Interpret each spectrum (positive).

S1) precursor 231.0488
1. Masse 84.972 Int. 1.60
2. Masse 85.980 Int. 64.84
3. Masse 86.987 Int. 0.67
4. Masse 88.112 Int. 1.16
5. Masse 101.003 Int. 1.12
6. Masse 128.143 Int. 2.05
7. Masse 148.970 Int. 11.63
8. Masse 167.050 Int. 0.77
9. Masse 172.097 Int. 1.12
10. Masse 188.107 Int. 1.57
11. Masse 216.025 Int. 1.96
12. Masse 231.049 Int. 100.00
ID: Likely inorganic or metal-containing ion. Confidence 0.80. It comes off at 0.5 min.

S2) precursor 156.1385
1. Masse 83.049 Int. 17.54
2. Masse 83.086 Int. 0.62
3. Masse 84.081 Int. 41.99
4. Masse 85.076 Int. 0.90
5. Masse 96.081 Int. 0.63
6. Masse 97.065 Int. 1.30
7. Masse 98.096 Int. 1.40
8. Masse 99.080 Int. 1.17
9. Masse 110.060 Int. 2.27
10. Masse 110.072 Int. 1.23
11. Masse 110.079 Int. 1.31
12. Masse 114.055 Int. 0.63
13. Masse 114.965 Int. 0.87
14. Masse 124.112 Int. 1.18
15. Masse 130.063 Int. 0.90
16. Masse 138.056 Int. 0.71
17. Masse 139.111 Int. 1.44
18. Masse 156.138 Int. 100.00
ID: [M+H]+ of C9H17NO; best candidate, uncertain: Triacetonamine, CC1(C)CC(=O)CC(C)(C)N1. Confidence 0.64. It comes off at 0.5 min.
Chance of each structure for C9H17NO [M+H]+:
Triacetonamine, CC1(C)CC(=O)CC(C)(C)N1 (0.64)
8-amino-2-methyloct-2-en-4-one, CC(C)=CC(=O)CCCCN (0.07)
something else (0.29)
Peak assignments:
156.138 = C9H18NO+ (precursor)
84.081 = C5H10N+ (C4H8O lost)
83.049 = C5H7O+ (C4H11N lost)

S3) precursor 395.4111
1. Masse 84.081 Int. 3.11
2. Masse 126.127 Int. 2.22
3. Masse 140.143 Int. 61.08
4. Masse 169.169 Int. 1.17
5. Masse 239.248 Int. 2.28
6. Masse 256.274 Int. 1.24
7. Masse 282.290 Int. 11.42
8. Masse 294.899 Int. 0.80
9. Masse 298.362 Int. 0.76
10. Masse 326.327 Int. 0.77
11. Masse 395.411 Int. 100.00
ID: [M+H]+ of C24H50N4, probably HALS: 61260-55-7, CC1(C)CC(NCCCCCCNC2CC(C)(C)NC(C)(C)C2)CC(C)(C)N1. Confidence 0.74. It comes off at 0.6 min.
Chance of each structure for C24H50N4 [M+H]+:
HALS: 61260-55-7, CC1(C)CC(NCCCCCCNC2CC(C)(C)NC(C)(C)C2)CC(C)(C)N1 (0.74)
CC1NC(C)(C)CC(NCCCCCCNC2CC(C)(C)NC(C)C2C)C1C (0.05)
something else (0.21)
Peak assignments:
395.411 = C24H51N4+ (precursor)
282.290 = C17H36N3+
140.143 = C9H18N+
84.081 = C5H10N+ tetrahydropyridinium (piperidine type)

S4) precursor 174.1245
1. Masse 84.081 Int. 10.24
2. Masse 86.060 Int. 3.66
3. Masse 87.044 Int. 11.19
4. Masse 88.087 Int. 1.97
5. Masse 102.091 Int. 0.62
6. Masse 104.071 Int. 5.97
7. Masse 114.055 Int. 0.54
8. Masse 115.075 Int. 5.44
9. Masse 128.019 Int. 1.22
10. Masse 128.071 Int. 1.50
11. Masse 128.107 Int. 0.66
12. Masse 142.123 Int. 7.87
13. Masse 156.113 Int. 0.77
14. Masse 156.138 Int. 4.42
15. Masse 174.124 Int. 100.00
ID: C7H16N3O2+; most likely C7H15N3O2 as [M+H]+. No structure assigned. Confidence 0.78. It comes off at 0.4 min.
Peak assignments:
174.124 = C7H16N3O2+ (precursor)
156.113 = C7H14N3O+ (H2O lost)
128.071 = C6H10NO2+ (CH6N2 lost)
115.075 = C6H11O2+ (CH5N3 lost)
114.055 = C5H8NO2+ (C2H8N2 lost)
104.071 = C4H10NO2+ (C3H6N2 lost)
102.091 = C5H12NO+ (C2H4N2O lost)
88.087 = C3H10N3+ (C4H6O2 lost)
87.044 = C4H7O2+ (C3H9N3 lost)
86.060 = C4H8NO+ (C3H8N2O lost)
84.081 = C5H10N+ (C2H6N2O2 lost)

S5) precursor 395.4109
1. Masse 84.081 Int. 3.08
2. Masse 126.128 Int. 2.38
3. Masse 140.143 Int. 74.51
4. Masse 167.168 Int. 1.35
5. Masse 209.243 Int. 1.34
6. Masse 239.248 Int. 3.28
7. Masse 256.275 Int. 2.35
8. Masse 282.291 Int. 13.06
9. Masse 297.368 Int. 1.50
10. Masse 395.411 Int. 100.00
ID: [M+H]+ of C24H50N4, probably HALS: 61260-55-7, CC1(C)CC(NCCCCCCNC2CC(C)(C)NC(C)(C)C2)CC(C)(C)N1. Confidence 0.74. It comes off at 1.0 min.
Chance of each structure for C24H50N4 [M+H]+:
HALS: 61260-55-7, CC1(C)CC(NCCCCCCNC2CC(C)(C)NC(C)(C)C2)CC(C)(C)N1 (0.74)
CC1NC(C)(C)CC(NCCCCCCNC2CC(C)(C)NC(C)C2C)C1C (0.05)
something else (0.21)
Peak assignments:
395.411 = C24H51N4+ (precursor)
282.291 = C17H36N3+
239.248 = C15H31N2+
140.143 = C9H18N+
84.081 = C5H10N+ tetrahydropyridinium (piperidine type)

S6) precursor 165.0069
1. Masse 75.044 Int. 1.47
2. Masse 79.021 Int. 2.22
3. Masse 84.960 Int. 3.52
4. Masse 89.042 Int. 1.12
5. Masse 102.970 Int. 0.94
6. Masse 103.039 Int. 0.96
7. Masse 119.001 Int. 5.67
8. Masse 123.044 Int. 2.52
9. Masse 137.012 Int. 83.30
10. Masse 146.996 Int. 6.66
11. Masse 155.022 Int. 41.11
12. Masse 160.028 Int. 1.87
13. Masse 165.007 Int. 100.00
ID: Ion formula probably C5H6KN2O2+. May be an in-source fragment. Confidence 0.84. It comes off at 0.4 min.
Peak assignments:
165.007 = C5H6KN2O2+ (precursor)
146.996 = C5H4KN2O+ (H2O lost)
137.012 = C4H6KN2O+ (CO lost)
119.001 = C4H4KN2+ (CH2O2 lost)

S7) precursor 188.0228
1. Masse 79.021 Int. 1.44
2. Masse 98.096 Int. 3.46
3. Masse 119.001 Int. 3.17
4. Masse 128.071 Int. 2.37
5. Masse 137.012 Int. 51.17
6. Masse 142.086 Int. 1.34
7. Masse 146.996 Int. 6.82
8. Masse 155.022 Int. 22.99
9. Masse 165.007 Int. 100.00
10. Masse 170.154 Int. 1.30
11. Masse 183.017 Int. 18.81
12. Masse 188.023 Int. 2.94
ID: Likely calcium adduct ion: CaC5H10NO4+. Confidence 0.95. It comes off at 0.3 min.

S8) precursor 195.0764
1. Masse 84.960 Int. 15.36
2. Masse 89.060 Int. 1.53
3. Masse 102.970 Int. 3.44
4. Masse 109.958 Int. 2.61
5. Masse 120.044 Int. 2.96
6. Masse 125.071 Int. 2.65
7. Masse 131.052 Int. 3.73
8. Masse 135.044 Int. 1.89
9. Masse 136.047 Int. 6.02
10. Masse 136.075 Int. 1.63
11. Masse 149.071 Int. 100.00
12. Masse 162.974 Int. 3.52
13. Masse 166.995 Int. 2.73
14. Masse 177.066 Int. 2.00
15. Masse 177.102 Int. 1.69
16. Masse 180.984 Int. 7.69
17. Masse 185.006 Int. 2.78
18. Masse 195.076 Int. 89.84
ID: C9H11N2O3+; most likely C9H10N2O3 as [M+H]+. No structure assigned. Confidence 0.89. It comes off at 0.4 min.
Chance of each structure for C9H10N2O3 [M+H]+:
2-[(6-methylpyridine-3-carbonyl)amino]acetic acid, Cc1ccc(C(=O)NCC(=O)O)cn1 (in silico) (0.14)
2-[(5-methylpyridine-3-carbonyl)amino]acetic acid, Cc1cncc(C(=O)NCC(=O)O)c1 (0.12)
something else (0.74)
Peak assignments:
195.076 = C9H11N2O3+ (precursor)
149.071 = C8H9N2O+ (CH2O2 lost)

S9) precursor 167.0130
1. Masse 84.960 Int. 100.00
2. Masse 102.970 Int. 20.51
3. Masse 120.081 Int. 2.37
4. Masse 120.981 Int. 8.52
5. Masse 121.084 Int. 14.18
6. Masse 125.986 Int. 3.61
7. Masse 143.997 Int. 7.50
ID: Likely inorganic or metal-containing ion. Confidence 0.80. It comes off at 0.5 min.

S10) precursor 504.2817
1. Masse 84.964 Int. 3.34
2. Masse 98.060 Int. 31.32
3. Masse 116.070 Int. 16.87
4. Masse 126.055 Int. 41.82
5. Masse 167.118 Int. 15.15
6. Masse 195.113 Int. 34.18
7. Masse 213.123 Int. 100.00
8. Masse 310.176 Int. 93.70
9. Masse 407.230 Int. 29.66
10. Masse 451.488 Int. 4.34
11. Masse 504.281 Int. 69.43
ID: [M+H]+ of C25H37N5O6; a weak lead is O=C(O)C1CCCN1C(=O)C1CCCN1C(=O)C1CCCN1C(=O)C1CCCN1C(=O)C1CCCN1 or something close to it. Confidence 0.54. It comes off at 1.0 min.
Chance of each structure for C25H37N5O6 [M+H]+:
O=C(O)C1CCCN1C(=O)C1CCCN1C(=O)C1CCCN1C(=O)C1CCCN1C(=O)C1CCCN1 (0.54)
something else (0.46)
Peak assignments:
504.281 = C25H38N5O6+ (precursor)
407.230 = C20H31N4O5+ (C5H7NO lost)
310.176 = C15H24N3O4+
213.123 = C10H17N2O3+
195.113 = C10H15N2O2+
167.118 = C9H15N2O+
126.055 = C6H8NO2+
116.070 = C5H10NO2+
98.060 = C5H8NO+

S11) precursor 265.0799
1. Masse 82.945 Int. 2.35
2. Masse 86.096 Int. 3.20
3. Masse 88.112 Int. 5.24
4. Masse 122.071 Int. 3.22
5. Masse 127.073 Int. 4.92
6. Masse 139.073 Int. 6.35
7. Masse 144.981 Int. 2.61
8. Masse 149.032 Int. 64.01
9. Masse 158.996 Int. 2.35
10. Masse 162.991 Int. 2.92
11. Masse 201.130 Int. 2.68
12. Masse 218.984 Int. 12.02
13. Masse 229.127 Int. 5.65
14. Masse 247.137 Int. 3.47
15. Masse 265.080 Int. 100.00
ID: [M+Na]+ of C10H14N2O5; best candidate, uncertain: Thymidine, Cc1cn(C2CC(O)C(CO)O2)c(=O)[nH]c1=O. Confidence 0.53. It comes off at 0.5 min.
Chance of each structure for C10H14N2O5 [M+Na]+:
Thymidine, Cc1cn(C2CC(O)C(CO)O2)c(=O)[nH]c1=O (0.53)
Cc1cn(C2OCC(O)C2CO)c(=O)nc1O (0.04)
something else (0.43)
Peak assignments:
265.080 = C10H14N2NaO5+ (precursor)
149.032 = C5H6N2NaO2+
139.073 = C6H12NaO2+
86.096 = C5H12N+

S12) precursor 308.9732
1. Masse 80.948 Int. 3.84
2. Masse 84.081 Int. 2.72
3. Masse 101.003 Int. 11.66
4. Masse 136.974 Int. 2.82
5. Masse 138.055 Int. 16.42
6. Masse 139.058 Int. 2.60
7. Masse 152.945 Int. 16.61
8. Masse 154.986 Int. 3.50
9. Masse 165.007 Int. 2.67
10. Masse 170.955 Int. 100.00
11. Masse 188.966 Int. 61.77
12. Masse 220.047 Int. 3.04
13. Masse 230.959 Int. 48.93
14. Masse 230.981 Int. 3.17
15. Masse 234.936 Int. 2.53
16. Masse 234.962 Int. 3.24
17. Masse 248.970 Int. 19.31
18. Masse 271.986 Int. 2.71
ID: Likely inorganic or metal-containing ion. Confidence 0.80. It comes off at 0.4 min.

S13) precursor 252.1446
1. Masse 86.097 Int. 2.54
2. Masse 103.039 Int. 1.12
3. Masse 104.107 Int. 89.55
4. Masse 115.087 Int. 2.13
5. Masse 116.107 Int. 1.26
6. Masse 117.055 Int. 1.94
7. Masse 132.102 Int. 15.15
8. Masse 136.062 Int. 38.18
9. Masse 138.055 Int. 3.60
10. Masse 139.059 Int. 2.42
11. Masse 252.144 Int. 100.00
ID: C10H22NO6+; most likely C10H22NO6 as [M]+. No structure assigned. Confidence 0.77. It comes off at 0.4 min.
Chance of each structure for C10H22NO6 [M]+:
C[N+](C)(C)CCOC(=O)C(O)C(O)C(O)CO (in silico) (0.20)
something else (0.80)
Peak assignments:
252.144 = C10H22NO6+ (precursor)
138.055 = C7H8NO2+
132.102 = C6H14NO2+
104.107 = C5H14NO+

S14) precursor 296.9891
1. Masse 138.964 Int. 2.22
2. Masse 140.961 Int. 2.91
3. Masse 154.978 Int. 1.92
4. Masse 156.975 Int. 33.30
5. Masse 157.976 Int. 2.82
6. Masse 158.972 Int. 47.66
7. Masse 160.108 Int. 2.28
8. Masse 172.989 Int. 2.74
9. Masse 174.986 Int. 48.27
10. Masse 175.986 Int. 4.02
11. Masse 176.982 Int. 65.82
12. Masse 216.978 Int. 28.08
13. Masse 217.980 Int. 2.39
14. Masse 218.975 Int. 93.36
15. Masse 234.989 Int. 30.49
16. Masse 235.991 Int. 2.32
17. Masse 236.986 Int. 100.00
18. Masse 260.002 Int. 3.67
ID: Likely inorganic or metal-containing ion. Confidence 0.80. It comes off at 0.3 min.

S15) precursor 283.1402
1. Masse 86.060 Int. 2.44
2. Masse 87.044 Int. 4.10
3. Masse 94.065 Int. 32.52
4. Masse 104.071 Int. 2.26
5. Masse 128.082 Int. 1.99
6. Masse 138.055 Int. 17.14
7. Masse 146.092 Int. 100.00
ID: Candidate ion formulas, none certain: C12H19N4O4+, score 0.82. If right, neutral C12H18N4O4, [M+H]+. Under C12H19N4O4+: main product ions: 146.092 C5H12N3O2+, 138.055 C7H8NO2+, 94.065 C6H8N+, 87.044 C4H7O2+. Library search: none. It comes off at 0.4 min.

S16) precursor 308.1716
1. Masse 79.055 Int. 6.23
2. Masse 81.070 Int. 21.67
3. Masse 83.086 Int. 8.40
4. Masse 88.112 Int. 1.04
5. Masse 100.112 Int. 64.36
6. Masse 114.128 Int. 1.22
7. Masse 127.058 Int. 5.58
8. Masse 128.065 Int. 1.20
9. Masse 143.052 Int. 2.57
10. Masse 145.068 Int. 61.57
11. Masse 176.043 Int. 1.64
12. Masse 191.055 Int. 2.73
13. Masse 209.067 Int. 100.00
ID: Low-mass fragments fit 100.112 C6H14N+, 83.086 C6H11+, 81.070 C6H9+, 79.055 C6H7+. Candidate ion formulas, none certain: C14H30NO2S2+, score 0.17. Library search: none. It comes off at 0.5 min.

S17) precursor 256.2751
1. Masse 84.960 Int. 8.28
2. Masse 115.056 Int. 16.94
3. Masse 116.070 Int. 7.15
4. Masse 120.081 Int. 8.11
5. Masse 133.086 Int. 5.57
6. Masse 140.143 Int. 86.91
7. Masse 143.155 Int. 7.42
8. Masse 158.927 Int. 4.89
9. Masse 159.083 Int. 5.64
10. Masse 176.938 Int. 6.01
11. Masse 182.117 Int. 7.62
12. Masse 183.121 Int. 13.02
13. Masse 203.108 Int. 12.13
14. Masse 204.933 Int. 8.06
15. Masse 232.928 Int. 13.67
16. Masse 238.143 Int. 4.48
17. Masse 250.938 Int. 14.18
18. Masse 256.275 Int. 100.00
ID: C15H34N3+; most likely C15H33N3 as [M+H]+. No structure assigned. This scan alone may not settle the call. Confidence 0.78. It comes off at 0.5 min.
Peak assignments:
256.275 = C15H34N3+ (precursor)
143.155 = C8H19N2+
140.143 = C9H18N+

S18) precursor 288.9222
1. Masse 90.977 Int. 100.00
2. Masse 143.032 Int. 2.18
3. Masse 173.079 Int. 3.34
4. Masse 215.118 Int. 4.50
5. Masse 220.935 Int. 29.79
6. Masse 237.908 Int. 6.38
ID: Likely inorganic or metal-containing ion. Confidence 0.80. It comes off at 0.6 min.

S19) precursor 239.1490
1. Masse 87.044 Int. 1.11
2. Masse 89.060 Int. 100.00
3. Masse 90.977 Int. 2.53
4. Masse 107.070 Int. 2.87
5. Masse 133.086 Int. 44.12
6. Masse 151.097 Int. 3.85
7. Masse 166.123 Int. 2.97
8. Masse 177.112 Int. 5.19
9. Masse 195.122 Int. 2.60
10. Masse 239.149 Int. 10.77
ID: [M+H]+ of C10H22O6, probably pentaethylene glycol, OCCOCCOCCOCCOCCO. Class: Organooxygen compounds. Confidence 0.89. It comes off at 0.9 min.
Chance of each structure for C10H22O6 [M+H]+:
pentaethylene glycol, OCCOCCOCCOCCOCCO (0.89)
something else (0.11)
Peak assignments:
239.149 = C10H23O6+ (precursor)
177.112 = C8H17O4+ (C2H6O2 lost)
133.086 = C6H13O3+
89.060 = C4H9O2+

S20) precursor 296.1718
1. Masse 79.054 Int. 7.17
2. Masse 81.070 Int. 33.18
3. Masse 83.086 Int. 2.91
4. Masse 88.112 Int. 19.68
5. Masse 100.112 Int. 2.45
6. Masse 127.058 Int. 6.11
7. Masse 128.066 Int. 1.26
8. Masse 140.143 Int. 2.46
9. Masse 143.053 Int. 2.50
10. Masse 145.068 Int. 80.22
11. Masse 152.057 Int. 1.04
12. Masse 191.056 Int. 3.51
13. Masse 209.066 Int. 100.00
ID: Low-mass fragments fit 88.112 C5H14N+, 81.070 C6H9+, 79.054 C6H7+. Formula: undetermined. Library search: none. It comes off at 0.5 min.

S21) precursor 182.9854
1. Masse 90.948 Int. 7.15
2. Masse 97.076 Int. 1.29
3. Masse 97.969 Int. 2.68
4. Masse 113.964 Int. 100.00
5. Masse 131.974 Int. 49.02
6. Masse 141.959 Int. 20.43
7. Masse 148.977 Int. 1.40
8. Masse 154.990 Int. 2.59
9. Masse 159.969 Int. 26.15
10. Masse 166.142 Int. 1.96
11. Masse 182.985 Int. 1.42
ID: Likely inorganic or metal-containing ion. Confidence 0.80. It comes off at 0.6 min.

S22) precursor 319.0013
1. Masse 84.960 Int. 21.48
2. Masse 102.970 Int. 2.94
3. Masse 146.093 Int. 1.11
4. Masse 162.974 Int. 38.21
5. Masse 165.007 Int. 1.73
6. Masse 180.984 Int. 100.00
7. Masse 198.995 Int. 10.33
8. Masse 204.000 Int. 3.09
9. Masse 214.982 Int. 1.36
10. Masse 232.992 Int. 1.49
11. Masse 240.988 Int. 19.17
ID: Likely inorganic or metal-containing ion. Confidence 0.80. It comes off at 0.4 min.

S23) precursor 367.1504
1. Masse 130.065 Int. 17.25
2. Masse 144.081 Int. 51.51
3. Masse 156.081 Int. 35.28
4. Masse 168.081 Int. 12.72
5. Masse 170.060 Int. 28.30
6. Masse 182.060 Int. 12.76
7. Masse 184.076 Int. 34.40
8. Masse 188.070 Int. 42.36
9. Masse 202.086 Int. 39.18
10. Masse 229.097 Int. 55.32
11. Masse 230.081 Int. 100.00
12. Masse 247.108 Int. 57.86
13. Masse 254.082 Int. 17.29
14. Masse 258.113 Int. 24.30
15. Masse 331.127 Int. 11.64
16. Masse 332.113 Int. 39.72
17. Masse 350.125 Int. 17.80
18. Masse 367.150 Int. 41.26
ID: Losses from the precursor: NH3 to 350.125, H2O + NH3 to 332.113. Candidate ion formulas, none certain: C17H23N2O7+, score 0.92. If right, neutral C17H22N2O7, [M+H]+. Under C17H23N2O7+: assigned ions: 350.125 C17H20NO7+, 332.113 C17H18NO6+, 258.113 C15H16NO3+, 254.082 C15H12NO3+, 247.108 C13H15N2O3+, 230.081 C13H12NO3+, 229.097 C13H13N2O2+, 202.086 C12H12NO2+, 188.070 C11H10NO2+, 182.060 C12H8NO+, 170.060 C11H8NO+, 168.081 C12H10N+, 156.081 C11H10N+, 144.081 C10H10N+, 130.065 C9H8N+. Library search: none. It comes off at 0.5 min.

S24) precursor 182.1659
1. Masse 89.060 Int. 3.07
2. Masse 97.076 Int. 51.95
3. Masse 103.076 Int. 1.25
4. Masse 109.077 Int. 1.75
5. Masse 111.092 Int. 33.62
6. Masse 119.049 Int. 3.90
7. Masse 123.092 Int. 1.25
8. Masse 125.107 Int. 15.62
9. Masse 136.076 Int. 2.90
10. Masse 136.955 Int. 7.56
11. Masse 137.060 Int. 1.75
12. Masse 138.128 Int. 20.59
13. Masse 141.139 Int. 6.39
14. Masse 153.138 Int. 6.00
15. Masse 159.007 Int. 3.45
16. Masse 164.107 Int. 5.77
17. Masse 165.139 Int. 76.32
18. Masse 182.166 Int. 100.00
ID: C10H20N3+; most likely C10H19N3 as [M+H]+. No structure assigned. Confidence 0.81. It comes off at 0.6 min.
Peak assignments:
182.166 = C10H20N3+ (precursor)
165.139 = C10H17N2+ (NH3 lost)
153.138 = C9H17N2+ (CH3N lost)
141.139 = C8H17N2+ (C2H3N lost)
138.128 = C9H16N+ (CH4N2 lost)
125.107 = C7H13N2+ (C3H7N lost)
111.092 = C6H11N2+ (C4H9N lost)
97.076 = C5H9N2+ (C5H11N lost)

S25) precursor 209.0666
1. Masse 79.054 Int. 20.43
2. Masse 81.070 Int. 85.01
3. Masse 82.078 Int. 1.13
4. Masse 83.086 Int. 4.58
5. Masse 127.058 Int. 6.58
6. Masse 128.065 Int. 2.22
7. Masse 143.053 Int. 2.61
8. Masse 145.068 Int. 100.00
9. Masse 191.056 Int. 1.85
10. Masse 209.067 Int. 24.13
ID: C8H17O2S2+; most likely C8H16O2S2 as [M+H]+. No structure assigned. Confidence 0.73. It comes off at 0.6 min.
Peak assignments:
209.067 = C8H17O2S2+ (precursor)
145.068 = C7H13OS+ (CH4OS lost)
127.058 = C7H11S+ (CH6O2S lost)
83.086 = C6H11+
81.070 = C6H9+
79.054 = C6H7+

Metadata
Organism: Tunicata
Acquired on: Q Exactive
Preparation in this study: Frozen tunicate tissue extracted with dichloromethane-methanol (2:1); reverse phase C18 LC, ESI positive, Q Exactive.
Sample metadata: strain: Didemnum sp - Yellow; extract: dichloromethane-methanol (2:1); method: C18 reverse phase, ESI positive, Q Exactive; material: tunicate tissue
Study: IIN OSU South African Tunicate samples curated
